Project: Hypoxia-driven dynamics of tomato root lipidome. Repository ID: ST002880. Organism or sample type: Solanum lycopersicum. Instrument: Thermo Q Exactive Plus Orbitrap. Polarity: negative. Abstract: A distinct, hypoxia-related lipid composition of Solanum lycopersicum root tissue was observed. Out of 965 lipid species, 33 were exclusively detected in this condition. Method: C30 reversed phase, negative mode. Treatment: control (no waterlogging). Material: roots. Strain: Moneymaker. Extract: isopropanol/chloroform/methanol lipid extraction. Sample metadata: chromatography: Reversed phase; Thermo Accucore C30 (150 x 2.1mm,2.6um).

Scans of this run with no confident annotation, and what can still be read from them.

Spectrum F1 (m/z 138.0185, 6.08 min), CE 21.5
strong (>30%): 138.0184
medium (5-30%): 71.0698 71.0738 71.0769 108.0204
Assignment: Likely inorganic or metal-containing ion. This scan alone may not settle the call.

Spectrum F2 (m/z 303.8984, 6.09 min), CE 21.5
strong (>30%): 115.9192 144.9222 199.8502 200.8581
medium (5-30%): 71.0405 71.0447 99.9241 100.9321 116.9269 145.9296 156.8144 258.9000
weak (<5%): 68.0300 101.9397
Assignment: Likely inorganic or metal-containing ion.

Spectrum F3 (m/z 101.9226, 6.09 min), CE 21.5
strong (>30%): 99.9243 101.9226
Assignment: Likely inorganic or metal-containing ion. This scan alone may not settle the call. The spectrum may be mixed.

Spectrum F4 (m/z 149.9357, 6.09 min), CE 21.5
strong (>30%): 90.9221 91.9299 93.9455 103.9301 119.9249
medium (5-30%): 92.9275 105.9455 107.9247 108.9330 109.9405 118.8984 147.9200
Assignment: Likely inorganic or metal-containing ion.

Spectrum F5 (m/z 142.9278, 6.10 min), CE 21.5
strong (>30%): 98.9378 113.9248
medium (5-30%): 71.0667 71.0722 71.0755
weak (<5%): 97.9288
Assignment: Likely inorganic or metal-containing ion.

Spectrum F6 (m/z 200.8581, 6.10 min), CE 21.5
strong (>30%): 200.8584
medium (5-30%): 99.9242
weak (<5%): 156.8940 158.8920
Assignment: Likely inorganic or metal-containing ion.

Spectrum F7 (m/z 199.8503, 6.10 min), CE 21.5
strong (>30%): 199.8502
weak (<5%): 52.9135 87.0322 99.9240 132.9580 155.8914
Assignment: Likely inorganic or metal-containing ion.

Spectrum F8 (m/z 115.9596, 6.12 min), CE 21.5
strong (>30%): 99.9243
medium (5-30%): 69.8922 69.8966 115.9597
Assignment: Likely inorganic or metal-containing ion. This scan alone may not settle the call. The spectrum may be mixed.

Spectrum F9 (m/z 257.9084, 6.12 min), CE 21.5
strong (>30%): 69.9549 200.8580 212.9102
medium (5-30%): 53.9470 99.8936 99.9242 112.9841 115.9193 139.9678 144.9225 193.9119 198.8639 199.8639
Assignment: Likely inorganic or metal-containing ion.

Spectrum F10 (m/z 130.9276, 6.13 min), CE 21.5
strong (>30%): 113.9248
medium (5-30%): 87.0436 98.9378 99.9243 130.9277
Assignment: Likely inorganic or metal-containing ion.

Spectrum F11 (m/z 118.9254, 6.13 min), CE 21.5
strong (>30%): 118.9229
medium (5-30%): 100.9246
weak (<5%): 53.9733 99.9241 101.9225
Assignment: Likely inorganic or metal-containing ion.

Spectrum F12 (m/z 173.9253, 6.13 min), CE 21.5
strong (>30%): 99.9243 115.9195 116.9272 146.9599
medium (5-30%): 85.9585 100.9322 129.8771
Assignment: Likely inorganic or metal-containing ion.

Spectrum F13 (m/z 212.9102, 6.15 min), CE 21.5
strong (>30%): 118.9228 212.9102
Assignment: Likely inorganic or metal-containing ion.

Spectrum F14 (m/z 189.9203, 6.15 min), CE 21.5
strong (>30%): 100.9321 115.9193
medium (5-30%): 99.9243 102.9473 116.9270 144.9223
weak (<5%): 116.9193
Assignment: Likely inorganic or metal-containing ion.

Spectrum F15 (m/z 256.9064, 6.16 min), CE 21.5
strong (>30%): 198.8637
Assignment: Likely inorganic or metal-containing ion. This scan alone may not settle the call.
